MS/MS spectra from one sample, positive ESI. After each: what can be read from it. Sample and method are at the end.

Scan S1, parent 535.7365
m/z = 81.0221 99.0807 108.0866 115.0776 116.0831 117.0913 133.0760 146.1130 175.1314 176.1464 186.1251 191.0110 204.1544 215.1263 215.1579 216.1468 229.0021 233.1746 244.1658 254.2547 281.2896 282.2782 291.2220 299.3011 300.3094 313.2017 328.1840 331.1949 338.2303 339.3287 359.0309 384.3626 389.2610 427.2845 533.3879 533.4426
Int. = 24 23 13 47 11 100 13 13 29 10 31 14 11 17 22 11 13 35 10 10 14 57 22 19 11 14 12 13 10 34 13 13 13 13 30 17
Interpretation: Small ions: 117.0913 C6H13O2+, 99.0807 C6H11O+. No formula scored well. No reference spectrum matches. tR 521 s.

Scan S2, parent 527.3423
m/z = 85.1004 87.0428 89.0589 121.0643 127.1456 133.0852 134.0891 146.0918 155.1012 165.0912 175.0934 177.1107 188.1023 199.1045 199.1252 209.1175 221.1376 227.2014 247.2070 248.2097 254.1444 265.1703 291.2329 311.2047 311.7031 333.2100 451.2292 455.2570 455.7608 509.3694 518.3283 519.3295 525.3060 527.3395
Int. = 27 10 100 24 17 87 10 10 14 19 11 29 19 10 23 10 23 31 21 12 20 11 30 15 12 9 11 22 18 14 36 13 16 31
assignment = [C6H13+] - [C4H9O2+] [C8H9O+] - - - - - [C10H13O2+] - - - - - [C12H17O3+] [C10H21O5+] [C14H27O2+] - - - - - [C14H31O7+] - - - - - - - - - [C25H51O11+ precursor]
Interpretation: Tentative composition C25H51O11+. A better scan would help confirm this. tR 376 s.

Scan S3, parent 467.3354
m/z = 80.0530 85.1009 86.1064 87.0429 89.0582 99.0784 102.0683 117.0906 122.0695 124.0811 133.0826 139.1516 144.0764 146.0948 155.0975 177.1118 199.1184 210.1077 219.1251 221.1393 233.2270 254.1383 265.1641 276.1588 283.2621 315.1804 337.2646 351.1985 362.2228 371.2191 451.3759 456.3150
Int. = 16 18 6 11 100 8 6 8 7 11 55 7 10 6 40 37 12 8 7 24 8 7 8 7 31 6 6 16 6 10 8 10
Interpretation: Tentative composition C27H47O6+. tR 441 s.

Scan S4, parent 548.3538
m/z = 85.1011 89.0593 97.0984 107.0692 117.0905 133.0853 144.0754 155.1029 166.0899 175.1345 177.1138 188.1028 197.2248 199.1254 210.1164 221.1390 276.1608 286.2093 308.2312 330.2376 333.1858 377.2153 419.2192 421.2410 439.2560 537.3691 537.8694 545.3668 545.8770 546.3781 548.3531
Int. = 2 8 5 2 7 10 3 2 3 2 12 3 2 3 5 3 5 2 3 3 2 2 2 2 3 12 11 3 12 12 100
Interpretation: Small ions: 144.0754 C5H10N3O2+, 107.0692 C4H11O3+, 89.0593 C4H9O2+, 85.1011 C6H13+. No formula scored well. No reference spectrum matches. tR 420 s.

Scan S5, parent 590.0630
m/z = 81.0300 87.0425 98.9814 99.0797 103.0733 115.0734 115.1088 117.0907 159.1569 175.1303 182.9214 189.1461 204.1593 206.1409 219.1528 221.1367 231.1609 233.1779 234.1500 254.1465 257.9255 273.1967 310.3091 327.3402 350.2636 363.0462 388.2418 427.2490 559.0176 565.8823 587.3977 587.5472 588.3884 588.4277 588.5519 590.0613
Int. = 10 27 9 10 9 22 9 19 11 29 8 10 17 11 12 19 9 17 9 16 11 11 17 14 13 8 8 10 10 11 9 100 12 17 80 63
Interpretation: Reads as inorganic or metal-containing ion. A better scan would help confirm this. tR 538 s.

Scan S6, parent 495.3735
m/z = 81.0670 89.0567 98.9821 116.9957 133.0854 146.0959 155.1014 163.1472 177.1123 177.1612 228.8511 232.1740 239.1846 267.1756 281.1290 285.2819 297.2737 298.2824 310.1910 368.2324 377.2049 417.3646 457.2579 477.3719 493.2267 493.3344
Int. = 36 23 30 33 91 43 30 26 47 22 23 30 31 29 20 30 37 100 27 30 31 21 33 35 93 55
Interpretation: Small ions: 163.1472 C12H19+, 146.0959 C10H12N+. No formula scored well. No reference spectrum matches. tR 469 s.

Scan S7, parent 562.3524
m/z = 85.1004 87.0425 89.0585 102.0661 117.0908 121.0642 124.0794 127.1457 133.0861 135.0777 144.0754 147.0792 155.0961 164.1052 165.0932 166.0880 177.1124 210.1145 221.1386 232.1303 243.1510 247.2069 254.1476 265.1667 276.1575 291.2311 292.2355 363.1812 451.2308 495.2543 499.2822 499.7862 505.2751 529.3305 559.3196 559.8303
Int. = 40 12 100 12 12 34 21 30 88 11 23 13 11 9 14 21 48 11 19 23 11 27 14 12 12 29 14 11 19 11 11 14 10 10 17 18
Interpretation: Small ions: 144.0754 C5H10N3O2+, 89.0585 C4H9O2+, 85.1004 C6H13+. No formula scored well. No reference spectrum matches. tR 375 s.

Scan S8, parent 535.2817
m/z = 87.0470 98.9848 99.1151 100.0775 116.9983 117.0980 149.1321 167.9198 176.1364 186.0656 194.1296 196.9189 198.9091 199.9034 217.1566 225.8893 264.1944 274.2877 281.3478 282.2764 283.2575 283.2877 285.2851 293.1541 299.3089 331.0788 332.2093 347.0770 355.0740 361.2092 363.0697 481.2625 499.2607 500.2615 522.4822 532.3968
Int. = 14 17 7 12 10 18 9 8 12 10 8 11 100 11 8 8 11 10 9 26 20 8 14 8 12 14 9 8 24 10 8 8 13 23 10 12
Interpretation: Precursor loses 2 H2O to 499.2607. Small ions: 149.1321 C11H17+. No formula scored well. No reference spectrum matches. tR 527 s.

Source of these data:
Organism: Homo sapiens
Mass spectrometer: maXis
Study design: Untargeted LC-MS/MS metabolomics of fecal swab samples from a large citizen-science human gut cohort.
Material: feces
Extract: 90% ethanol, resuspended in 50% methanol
Clinical group: healthy
Project: AmericanGut3K dataset
Tags: Fecal
